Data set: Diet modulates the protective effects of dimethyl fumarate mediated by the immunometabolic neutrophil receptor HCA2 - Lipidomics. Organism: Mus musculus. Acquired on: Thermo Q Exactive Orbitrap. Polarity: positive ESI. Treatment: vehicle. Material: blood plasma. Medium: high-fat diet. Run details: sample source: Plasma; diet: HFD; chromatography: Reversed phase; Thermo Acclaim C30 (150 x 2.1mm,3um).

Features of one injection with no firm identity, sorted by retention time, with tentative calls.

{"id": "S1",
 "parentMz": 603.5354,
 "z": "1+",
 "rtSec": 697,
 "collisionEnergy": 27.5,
 "peaks": [[95.086,100,"C7H11+"],[81.070,77,"C6H9+"],[603.536,64,"precursor"],[67.055,56,"C5H7+"],[71.086,52,"C5H11+"],[57.070,52,"C4H9+"],[109.102,52,"C8H13+"],[85.101,41,"C6H13+"],[123.117,32,"C9H15+"],[97.102,31,"C7H13+"],[83.086,30,"C6H11+"],[69.070,23,"C5H9+"],[93.070,18,"C7H9+"],[111.117,14,"C8H15+"]]}
C39H71O4+; most likely C39H72O5 as [M+H-H2O]+. No structure assigned.

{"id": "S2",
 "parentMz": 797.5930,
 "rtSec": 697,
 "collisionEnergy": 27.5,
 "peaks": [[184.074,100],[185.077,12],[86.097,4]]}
Best ion formula, uncertain: C45H83NO8P+. The spectrum may be mixed.

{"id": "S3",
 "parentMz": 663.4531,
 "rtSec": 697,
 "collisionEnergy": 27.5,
 "peaks": [[495.266,100,"C30H40O4P+"],[551.327,39,"C34H48O4P+"],[91.949,29],[439.202,18,"C26H32O4P+"],[607.388,17],[617.743,10],[531.906,10],[108.913,9],[105.959,9]]}
Tentatively Tris(2,4-di-tert-butylphenyl)phosphate, CC(C)(C)c1ccc(OP(=O)(Oc2ccc(C(C)(C)C)cc2C(C)(C)C)Oc2ccc(C(C)(C)C)cc2C(C)(C)C)c(C(C)(C)C)c1 (C42H63O4P, [M+H]+). A better scan would help confirm this.
Candidates for C42H63O4P [M+H]+, with the chance of each: Tris(2,4-di-tert-butylphenyl)phosphate, CC(C)(C)c1ccc(OP(=O)(Oc2ccc(C(C)(C)C)cc2C(C)(C)C)Oc2ccc(C(C)(C)C)cc2C(C)(C)C)c(C(C)(C)C)c1 64%; tris(3,5-ditert-butylphenyl) phosphate, CC(C)(C)c1cc(OP(=O)(Oc2cc(C(C)(C)C)cc(C(C)(C)C)c2)Oc2cc(C(C)(C)C)cc(C(C)(C)C)c2)cc(C(C)(C)C)c1 6%; something else 30%

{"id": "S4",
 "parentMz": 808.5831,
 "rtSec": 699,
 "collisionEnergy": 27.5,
 "peaks": [[146.982,100,"C2H5NaO4P+"],[625.519,47],[86.097,35,"C5H12N+"],[184.074,29],[603.537,18],[749.513,10,"C41H75NaO8P+ (C3H9N lost)"],[808.584,5,"precursor"],[95.086,3]]}
C44H84NNaO8P+; most likely C44H84NO8P as [M+Na]+. No structure assigned. Likely class: Glycerophospholipids.

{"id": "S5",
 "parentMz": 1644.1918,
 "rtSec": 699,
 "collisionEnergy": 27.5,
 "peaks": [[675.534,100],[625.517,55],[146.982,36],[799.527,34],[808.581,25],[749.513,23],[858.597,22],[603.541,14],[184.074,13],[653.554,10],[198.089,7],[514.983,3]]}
Best ion formula, uncertain: C94H169N2O16P2+. This ion alone may not settle the call. Much of the strong signal is not assigned to this ion.

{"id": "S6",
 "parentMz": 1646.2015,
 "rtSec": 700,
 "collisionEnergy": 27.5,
 "peaks": [[184.074,100],[675.534,25],[146.982,25,"C2H5NaO4P+"],[676.538,23],[625.517,12],[626.521,11],[800.528,10],[677.545,10],[651.529,8],[799.531,7],[750.525,6],[749.515,6],[809.594,6],[198.090,6]]}
Probably PC 38:3, C46H86NO8P, as [2M+Na]+. This ion alone may not settle the call.

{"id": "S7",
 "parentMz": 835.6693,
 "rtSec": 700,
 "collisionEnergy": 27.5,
 "peaks": [[184.074,100,"C5H15NO4P+"],[146.982,13],[86.097,9,"C5H12N+"],[652.537,8],[91.952,3]]}
A weak lead: SM 44:5;O2, C49H91N2O6P, [M+H]+. The spectrum may be mixed.

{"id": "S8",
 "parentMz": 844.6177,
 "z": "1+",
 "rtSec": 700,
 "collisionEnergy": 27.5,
 "peaks": [[146.982,100,"C2H5NaO4P+"],[86.097,57,"C5H12N+"],[661.558,52],[785.547,45,"C45H79NaO7P+ (C3H9N lost)"],[97.102,32,"C7H13+"],[91.950,32],[83.086,24,"C6H11+"],[69.070,23,"C5H9+"],[639.569,19],[184.074,14],[71.086,9,"C5H11+"],[111.117,8,"C8H15+"],[91.956,6],[85.102,6,"C6H13+"]]}
C48H88NNaO7P+; most likely C48H88NO7P as [M+Na]+. No structure assigned.

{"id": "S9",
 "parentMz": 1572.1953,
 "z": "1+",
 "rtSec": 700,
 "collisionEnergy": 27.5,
 "peaks": [[184.074,100,"C5H15NO4P+"],[185.076,6],[726.930,4],[706.154,4],[598.893,3],[778.347,3],[448.700,3]]}
Probably PC 36:2, C44H84NO8P, as [2M+H]+. This ion alone may not settle the call.

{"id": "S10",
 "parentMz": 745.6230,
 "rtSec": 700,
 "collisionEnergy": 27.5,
 "peaks": [[184.074,100,"C5H15NO4P+"],[604.540,62],[95.086,12,"C7H11+"],[81.070,12,"C6H9+"],[185.077,9],[109.102,8,"C8H13+"],[71.086,8,"C5H11+"],[57.070,7,"C4H9+"],[67.055,7,"C5H7+"],[83.086,6,"C6H11+"],[123.117,6,"C9H15+"],[97.102,5,"C7H13+"],[85.101,5,"C6H13+"],[86.097,3]]}
C42H86N2O6P+; most likely C42H85N2O6P as [M+H]+. No structure assigned. The spectrum may be mixed.

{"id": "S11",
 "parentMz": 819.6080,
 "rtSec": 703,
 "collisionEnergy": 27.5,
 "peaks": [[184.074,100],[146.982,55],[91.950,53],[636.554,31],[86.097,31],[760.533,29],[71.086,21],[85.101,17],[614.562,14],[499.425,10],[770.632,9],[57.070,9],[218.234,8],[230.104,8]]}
By mass alone: 86.097 C5H12N+, 85.101 C6H13+, 71.086 C5H11+, 57.070 C4H9+.

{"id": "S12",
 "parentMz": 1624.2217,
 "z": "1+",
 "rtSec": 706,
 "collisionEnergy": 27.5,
 "peaks": [[184.074,100,"C5H15NO4P+"],[185.078,5],[675.539,4],[125.000,3]]}
Probably PC 38:3, C46H86NO8P, as [2M+H]+. This ion alone may not settle the call.

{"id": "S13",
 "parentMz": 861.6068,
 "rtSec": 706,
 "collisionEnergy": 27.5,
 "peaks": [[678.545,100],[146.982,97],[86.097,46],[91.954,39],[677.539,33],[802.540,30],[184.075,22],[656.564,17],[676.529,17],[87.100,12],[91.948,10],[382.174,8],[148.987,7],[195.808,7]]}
Precursor loses C3H9N to 802.540. By mass alone: 86.097 C5H12N+.

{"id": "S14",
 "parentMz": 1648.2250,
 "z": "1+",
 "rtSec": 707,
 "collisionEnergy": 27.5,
 "peaks": [[184.074,100,"C5H15NO4P+"],[125.000,3]]}
Best ion formula, uncertain: C94H173N2O16P2+.

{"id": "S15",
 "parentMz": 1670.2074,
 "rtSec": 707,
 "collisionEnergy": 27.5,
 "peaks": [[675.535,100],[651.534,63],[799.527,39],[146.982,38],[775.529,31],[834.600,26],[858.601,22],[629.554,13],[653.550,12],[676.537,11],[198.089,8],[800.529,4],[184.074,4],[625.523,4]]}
Best ion formula, uncertain: C94H172N2NaO16P2+. This ion alone may not settle the call. Much of the strong signal is not assigned to this ion.

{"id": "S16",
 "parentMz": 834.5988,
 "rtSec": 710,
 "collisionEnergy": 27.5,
 "peaks": [[146.982,100,"C2H5NaO4P+"],[651.534,66],[86.097,34,"C5H12N+"],[629.552,20],[184.074,11],[775.526,11,"C43H77NaO8P+ (C3H9N lost)"],[834.602,5,"precursor"],[491.257,4,"C25H41NaO6P+"],[91.948,4],[91.955,3],[95.086,3],[81.070,3]]}
C46H86NNaO8P+; most likely C46H86NO8P as [M+Na]+. No structure assigned.

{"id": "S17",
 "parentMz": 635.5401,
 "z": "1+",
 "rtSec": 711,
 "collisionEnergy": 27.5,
 "peaks": [[307.300,100,"C21H39O+"],[95.086,90,"C7H11+"],[91.951,68],[81.070,66,"C6H9+"],[121.102,61,"C9H13+"],[67.055,52,"C5H7+"],[83.086,51,"C6H11+"],[79.055,51,"C6H7+"],[109.101,49,"C8H13+"],[107.086,46,"C8H11+"],[93.070,46,"C7H9+"],[69.070,45,"C5H9+"],[91.055,44,"C7H7+"],[97.102,44,"C7H13+"]]}
Best ion formula, uncertain: C43H71O3+.

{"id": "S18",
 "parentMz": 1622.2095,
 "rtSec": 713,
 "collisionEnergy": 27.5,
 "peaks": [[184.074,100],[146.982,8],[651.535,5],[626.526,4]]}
Best ion formula, uncertain: C90H172N2NaO16P2+.

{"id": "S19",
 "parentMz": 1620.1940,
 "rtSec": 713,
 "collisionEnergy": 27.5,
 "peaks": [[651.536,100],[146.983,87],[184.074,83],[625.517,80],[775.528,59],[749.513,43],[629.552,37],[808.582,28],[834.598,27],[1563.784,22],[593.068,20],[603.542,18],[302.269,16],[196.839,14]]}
Best ion formula, uncertain: C92H169N2O16P2+. This ion alone may not settle the call. Much of the strong signal is not assigned to this ion.

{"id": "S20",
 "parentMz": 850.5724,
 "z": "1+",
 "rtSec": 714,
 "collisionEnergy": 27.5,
 "peaks": [[184.074,100],[162.956,22,"C2H5KO4P+"],[91.950,22],[86.097,17,"C5H12N+"],[185.078,7],[146.982,6],[599.495,5],[432.707,3]]}
Probably PC 38:3, C46H86NO8P, as [M+K]+. This ion alone may not settle the call.

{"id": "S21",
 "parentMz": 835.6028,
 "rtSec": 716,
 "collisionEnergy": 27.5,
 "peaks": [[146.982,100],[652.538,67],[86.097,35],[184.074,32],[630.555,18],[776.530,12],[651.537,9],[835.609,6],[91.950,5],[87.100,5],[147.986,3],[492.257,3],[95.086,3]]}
Precursor loses C3H9N to 776.530. By mass alone: 86.097 C5H12N+.

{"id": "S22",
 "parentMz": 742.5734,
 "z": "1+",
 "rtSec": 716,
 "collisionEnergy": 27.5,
 "peaks": [[146.982,100,"C2H5NaO4P+"],[86.097,75,"C5H12N+"],[683.501,73,"C37H73NaO7P+ (C3H9N lost)"],[537.526,63,"C35H69O3+"],[71.086,60,"C5H11+"],[57.070,51,"C4H9+"],[85.101,51,"C6H13+"],[57.034,32,"C3H5O+"],[559.507,20],[742.575,10,"precursor"],[99.117,8,"C7H15+"],[91.950,6],[184.074,6],[75.944,5]]}
A weak lead: PC O-32:0, C40H82NO7P, [M+Na]+. This ion alone may not settle the call.

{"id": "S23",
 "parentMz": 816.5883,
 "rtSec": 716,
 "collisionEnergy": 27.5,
 "peaks": [[146.982,100,"C2H5NaO4P+"],[184.074,72],[86.097,46,"C5H12N+"],[757.518,40,"C43H75NaO7P+ (C3H9N lost)"],[633.524,39],[185.077,23],[186.078,22],[307.299,15],[95.086,10,"C7H11+"],[187.082,6],[69.034,6,"C4H5O+"],[83.086,6,"C6H11+"],[91.954,5],[97.102,5,"C7H13+"]]}
Best ion formula, uncertain: C46H84NNaO7P+.

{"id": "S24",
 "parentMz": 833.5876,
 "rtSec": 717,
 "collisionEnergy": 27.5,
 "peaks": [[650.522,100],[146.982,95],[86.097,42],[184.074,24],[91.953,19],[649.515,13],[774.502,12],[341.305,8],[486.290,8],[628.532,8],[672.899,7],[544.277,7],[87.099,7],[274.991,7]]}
Probably PC 38:4, C46H84NO8P, as [M+Na]+. The selected precursor is its M+1 isotope peak.

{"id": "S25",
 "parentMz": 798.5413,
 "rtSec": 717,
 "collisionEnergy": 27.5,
 "peaks": [[184.074,100],[185.078,15],[91.953,9],[86.097,6,"C5H12N+"],[120.967,5],[164.009,5],[657.519,5],[146.982,4],[186.079,3]]}
Probably PC 34:1, C42H82NO8P, as [M+K]+. This ion alone may not settle the call. The spectrum may be mixed.

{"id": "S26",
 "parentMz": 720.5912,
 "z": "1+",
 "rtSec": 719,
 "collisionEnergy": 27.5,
 "peaks": [[184.074,100,"C5H15NO4P+"],[86.097,3]]}
Composition C40H83NO7P+; not identified further.

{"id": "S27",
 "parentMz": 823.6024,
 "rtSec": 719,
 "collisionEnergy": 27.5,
 "peaks": [[184.074,100,"C5H15NO4P+"],[146.982,25],[86.097,13,"C5H12N+"],[185.077,12],[640.538,11],[764.528,3],[618.554,3]]}
Best ion formula, uncertain: C46H84N2O8P+. This ion alone may not settle the call.

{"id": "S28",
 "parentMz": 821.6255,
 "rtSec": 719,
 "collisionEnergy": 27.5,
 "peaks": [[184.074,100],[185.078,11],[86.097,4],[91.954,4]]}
Probably PC O-40:6, C48H86NO7P, as [M+H]+. The selected precursor is its M+1 isotope peak.

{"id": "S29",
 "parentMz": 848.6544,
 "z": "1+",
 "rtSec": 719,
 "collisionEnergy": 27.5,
 "peaks": [[184.074,100,"C5H15NO4P+"],[146.982,14],[665.539,12],[86.097,10,"C5H12N+"],[91.953,4],[664.531,3]]}
C50H91NO7P+; most likely C50H90NO7P as [M+H]+. No structure assigned. A better scan would help confirm this.
